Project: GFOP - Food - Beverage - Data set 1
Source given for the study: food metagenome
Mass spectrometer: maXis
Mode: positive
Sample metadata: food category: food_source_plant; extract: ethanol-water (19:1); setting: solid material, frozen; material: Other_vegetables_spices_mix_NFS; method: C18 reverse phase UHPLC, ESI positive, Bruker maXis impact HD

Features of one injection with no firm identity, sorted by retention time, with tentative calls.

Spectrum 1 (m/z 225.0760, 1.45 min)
105.0406 = 6, 123.0411 = 6, 137.0594 = 12, 147.0495 = 7
151.0401 = 42 [C8H7O3+], 152.0403 = 5, 165.0543 = 100 [C9H9O3+], 166.0582 = 5
Annotation: Tentative composition C11H13O5+. This spectrum alone may not be enough to confirm it.

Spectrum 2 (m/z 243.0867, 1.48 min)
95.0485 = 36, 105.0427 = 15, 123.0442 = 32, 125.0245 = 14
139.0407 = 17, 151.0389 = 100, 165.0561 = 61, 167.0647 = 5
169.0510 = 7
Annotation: Small ions: 169.0510 C9H5N4+, 123.0442 C7H7O2+. Formula: undetermined. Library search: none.

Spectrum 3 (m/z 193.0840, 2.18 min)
105.0459 = 4, 107.0491 = 8 [C7H7O+], 110.0708 = 17, 123.0417 = 14 [C5H8NaO2+]
135.0435 = 6, 138.0662 = 100
Annotation: Ion C9H14NaO3+, likely [M+Na]+ of C9H14O3; structure open. This ion alone may not settle the call.

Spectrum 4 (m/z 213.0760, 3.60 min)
77.0352 = 6, 95.0497 = 46 [C6H7O+], 105.0424 = 11, 109.0282 = 7 [C6H5O2+]
111.0429 = 7, 119.0881 = 7, 123.0077 = 13, 123.0449 = 15 [C7H7O2+]
125.0239 = 100 [C6H5O3+], 141.0579 = 9, 151.0417 = 8, 151.1128 = 5
153.0520 = 10, 177.0356 = 5
Annotation: Ion C10H13O5+, likely [M+H]+ of C10H12O5; structure open.

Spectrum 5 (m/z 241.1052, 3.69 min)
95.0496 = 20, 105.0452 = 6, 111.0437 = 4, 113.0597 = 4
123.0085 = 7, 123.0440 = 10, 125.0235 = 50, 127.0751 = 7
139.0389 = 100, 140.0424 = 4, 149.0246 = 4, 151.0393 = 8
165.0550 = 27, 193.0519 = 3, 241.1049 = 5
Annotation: Small ions: 139.0389 C7H7O3+, 127.0751 C7H11O2+, 123.0440 C7H7O2+, 105.0452 C6H5N2+. Formula candidates: C10H18NaO5+, score 0.13. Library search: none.

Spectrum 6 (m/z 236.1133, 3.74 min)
101.0604 = 4 [C5H9O2+], 109.0645 = 7 [C7H9O+], 111.0449 = 6 [C6H7O2+], 122.0360 = 6
137.0594 = 7, 149.0235 = 16, 155.0714 = 12 [C8H11O3+], 159.0654 = 60 [C7H11O4+]
165.0551 = 100 [C9H9O3+], 166.0598 = 8
Annotation: [M+NH4]+ of C9H14O6, probably triacetin, CC(=O)OCC(COC(C)=O)OC(C)=O.
Possible structures for C9H14O6 [M+NH4]+ (probability): triacetin, CC(=O)OCC(COC(C)=O)OC(C)=O (75%) | something else (25%)

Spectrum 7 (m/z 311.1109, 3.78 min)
137.0647 = 5, 165.0538 = 5, 166.0558 = 5, 219.0641 = 10 [C10H12NaO4+]
247.0589 = 28, 251.0905 = 27, 252.0928 = 5, 265.1047 = 7 [C12H18NaO5+]
278.9890 = 4, 279.0852 = 100 [C12H16NaO6+], 280.0867 = 7, 294.1015 = 5
309.1702 = 5, 311.1100 = 41 [precursor]
Annotation: Tentative composition C13H20NaO7+.

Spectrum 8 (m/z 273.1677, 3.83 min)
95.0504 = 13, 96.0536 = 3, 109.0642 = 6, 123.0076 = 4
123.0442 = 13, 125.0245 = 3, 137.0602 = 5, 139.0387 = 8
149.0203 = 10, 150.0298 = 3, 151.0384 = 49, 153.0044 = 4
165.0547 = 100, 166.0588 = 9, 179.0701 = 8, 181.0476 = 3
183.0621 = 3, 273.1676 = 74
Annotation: Formula: undetermined. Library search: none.

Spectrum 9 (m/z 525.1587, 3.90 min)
265.0685 = 35 [C11H14NaO6+], 266.0712 = 5, 281.0639 = 12 [C11H14NaO7+], 283.0795 = 100 [C11H16NaO7+]
284.0818 = 14, 287.0502 = 6
Annotation: Tentative composition C22H30NaO13+. This ion alone may not settle the call.

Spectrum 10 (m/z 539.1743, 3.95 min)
247.0586 = 10 [C11H12NaO5+], 265.0692 = 29 [C11H14NaO6+], 266.0717 = 5, 279.0838 = 35 [C12H16NaO6+]
280.0869 = 6, 283.0802 = 4, 297.0952 = 100 [C12H18NaO7+], 298.0977 = 15
311.1106 = 10 [C13H20NaO7+]
Annotation: Ion C23H32NaO13+, likely [M+Na]+ of C23H32O13; structure open.

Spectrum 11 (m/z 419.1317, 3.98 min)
137.0611 = 13, 138.0637 = 3, 139.0654 = 3, 159.0452 = 4 [C10H7O2+]
193.1194 = 3 [C10H18NaO2+], 233.0458 = 4, 249.1097 = 8 [C12H18NaO4+], 265.0652 = 6
283.0843 = 4, 341.0991 = 5 [C17H18NaO6+], 369.0958 = 11, 373.1261 = 39 [C18H22NaO7+]
374.1328 = 13, 401.1212 = 65 [C19H22NaO8+], 402.1264 = 13, 403.1236 = 4
417.1211 = 3, 419.1314 = 100 [precursor]
Annotation: Ion C19H24NaO9+, likely [M+Na]+ of C19H24O9; structure open.
Possible structures for C19H24O9 [M+Na]+ (probability): CC=C(C=O)C(CC(=O)OCCc1ccc(O)c(O)c1)C(C(=O)OC)C(O)O (45%) | something else (55%)

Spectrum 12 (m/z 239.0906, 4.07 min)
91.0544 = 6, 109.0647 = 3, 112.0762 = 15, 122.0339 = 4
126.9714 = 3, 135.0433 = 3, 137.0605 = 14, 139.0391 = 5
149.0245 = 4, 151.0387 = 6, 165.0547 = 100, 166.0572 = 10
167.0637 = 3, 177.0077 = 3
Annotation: Small ions: 151.0387 C8H7O3+, 139.0391 C7H7O3+, 91.0544 C7H7+. Formula: undetermined. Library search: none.

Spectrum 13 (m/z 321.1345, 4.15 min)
91.0548 = 8 [C7H7+], 119.0492 = 14 [C8H7O+], 121.0652 = 17 [C8H9O+], 137.0600 = 100
138.0629 = 9, 151.0400 = 4 [C8H7O3+], 165.0549 = 10 [C9H9O3+]
Annotation: Tentative composition C17H21O6+.
Possible structures for C17H20O6 [M+H]+ (probability): Oleacein, CC=C(C=O)C(CC=O)CC(=O)OCCc1ccc(O)c(O)c1 (30%) | CC=C1C(CC(=O)OCCc2ccc(O)c(O)c2)C=COC1O (5%) | something else (65%)

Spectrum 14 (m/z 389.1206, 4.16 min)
137.0597 = 21, 205.1327 = 3, 253.0688 = 15 [C10H14NaO6+], 389.1216 = 100 [precursor]
Annotation: Tentative composition C18H22NaO8+. This ion alone may not settle the call.

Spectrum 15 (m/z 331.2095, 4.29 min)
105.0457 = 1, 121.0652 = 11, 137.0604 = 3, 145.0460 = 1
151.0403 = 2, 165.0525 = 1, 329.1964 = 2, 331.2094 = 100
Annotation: Small ions: 121.0652 C8H9O+. Formula: undetermined. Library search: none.

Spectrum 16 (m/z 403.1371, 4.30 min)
121.0655 = 17 [C8H9O+], 122.0692 = 5, 137.0607 = 5, 143.0955 = 3
259.0506 = 5, 265.0720 = 8 [C13H13O6+], 266.0616 = 4, 283.0920 = 4
325.1071 = 7 [C19H17O5+], 353.0974 = 6, 357.1307 = 70 [C18H22NaO6+], 358.1398 = 13 [C18H23NaO6+•]
385.1273 = 85 [C19H22NaO7+], 386.1301 = 17, 401.1200 = 8, 403.1375 = 100 [precursor]
Annotation: Ion C19H24NaO8+, likely [M+Na]+ of C19H24O8; structure open.

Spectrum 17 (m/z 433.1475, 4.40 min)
137.0602 = 17, 138.0653 = 4, 265.0679 = 4, 341.0989 = 6
369.0957 = 18, 373.1262 = 36 [C18H22NaO7+], 374.1305 = 8, 401.1210 = 100 [C19H22NaO8+]
402.1249 = 22, 403.1230 = 4, 433.1477 = 77 [precursor]
Annotation: [M+Na]+ of C20H26O9; best candidate, uncertain: COC(=O)C1=COC(C)C(C(O)OC)C1CC(=O)OCCc1ccc(O)c(O)c1. Likely class: Phenols.
Possible structures for C20H26O9 [M+Na]+ (probability): COC(=O)C1=COC(C)C(C(O)OC)C1CC(=O)OCCc1ccc(O)c(O)c1 (62%) | COC(=O)C1C(OC)OC(OC)C2C(C)(O)C(OC(=O)c3ccccc3)CC12O (7%) | something else (31%)

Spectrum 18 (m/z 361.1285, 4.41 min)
91.0539 = 4, 103.0540 = 4 [C8H7+], 119.0489 = 5 [C8H7O+], 121.0649 = 100 [C8H9O+]
122.0687 = 6, 137.0596 = 41, 138.0624 = 3, 151.0397 = 11 [C8H7O3+]
165.0546 = 14 [C9H9O3+]
Annotation: Tentative composition C19H21O7+.
Possible structures (probability): CC=C1C(=O)OC=C(C(=O)OC)C1CC(=O)OCCc1ccc(O)cc1 as [M+H]+ (in silico) (9%) | COC(=O)C1=COC2COC(O)C2C1CC(=O)OCCc1ccc(O)cc1 as [M+H-H2O]+ (7%) | something else (84%)

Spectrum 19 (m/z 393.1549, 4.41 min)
91.0548 = 4 [C7H7+], 119.0493 = 11 [C8H7O+], 137.0597 = 100, 138.0625 = 8
151.0387 = 3, 151.0758 = 3, 165.0550 = 28 [C9H9O3+]
Annotation: Ion C20H25O8+, likely [M+H]+ of C20H24O8; structure open.

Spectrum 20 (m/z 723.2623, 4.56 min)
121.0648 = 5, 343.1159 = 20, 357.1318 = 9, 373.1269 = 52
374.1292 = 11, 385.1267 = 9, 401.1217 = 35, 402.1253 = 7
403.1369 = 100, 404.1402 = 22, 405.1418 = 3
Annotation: Tentative composition C33H43N2O16+. This ion alone may not settle the call.

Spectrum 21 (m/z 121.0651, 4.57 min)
77.0388 = 27 [C6H5+], 91.0552 = 36 [C7H7+], 94.0415 = 5, 95.0494 = 18 [C6H7O+]
102.0471 = 4, 103.0537 = 26 [C8H7+], 105.0454 = 100, 106.0456 = 6
119.0508 = 4, 121.0622 = 7
Annotation: Ion formula C8H9O+; adduct and structure open. A better scan would help confirm this.

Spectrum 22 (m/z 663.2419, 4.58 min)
121.0652 = 6 [C8H9O+], 343.1157 = 100 [C17H20NaO6+], 344.1189 = 18, 345.1305 = 13 [C17H22NaO6+]
Annotation: Tentative composition C34H40NaO12+.

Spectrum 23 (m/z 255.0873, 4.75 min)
91.0524 = 6, 95.0502 = 24 [C6H7O+], 105.0472 = 9, 119.0499 = 8 [C8H7O+]
121.0644 = 7 [C8H9O+], 123.0435 = 12 [C7H7O2+], 127.0733 = 9, 137.0585 = 24
139.0392 = 100 [C7H7O3+], 149.0243 = 25 [C8H5O3+], 151.0392 = 56 [C8H7O3+], 165.0560 = 92
166.0577 = 6, 167.0327 = 12, 169.0506 = 5 [C8H9O4+], 179.0722 = 14
185.0500 = 8, 225.0776 = 5
Annotation: Tentative composition C12H15O6+.

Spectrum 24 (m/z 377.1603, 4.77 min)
103.0542 = 4, 121.0650 = 100 [C8H9O+], 122.0684 = 8, 137.0598 = 23
165.0551 = 28 [C9H9O3+]
Annotation: Ion C20H25O7+, likely [M+H]+ of C20H24O7; structure open.
Possible structures for C20H24O7 [M+H]+ (probability): CC=C1C(OC)OC=C(C(=O)OC)C1CC(=O)OCCc1ccc(O)cc1 (15%) | something else (85%)

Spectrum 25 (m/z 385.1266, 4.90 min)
91.0553 = 4, 119.0493 = 10 [C8H7O+], 121.0658 = 4 [C8H9O+], 137.0597 = 100
138.0631 = 12, 170.0583 = 4, 181.0857 = 7 [C10H13O3+], 353.1029 = 3
385.1245 = 12 [precursor]
Annotation: Tentative composition C19H22NaO7+.
Possible structures for C19H22O7 [M+Na]+ (probability): COc1cc(CCC(=O)OCCc2ccc(O)c(O)c2)cc(OC)c1O (14%) | CC=C1C(O)OC=C(C(C)=O)C1CC(=O)OCCc1ccc(O)c(O)c1 (10%) | something else (76%)
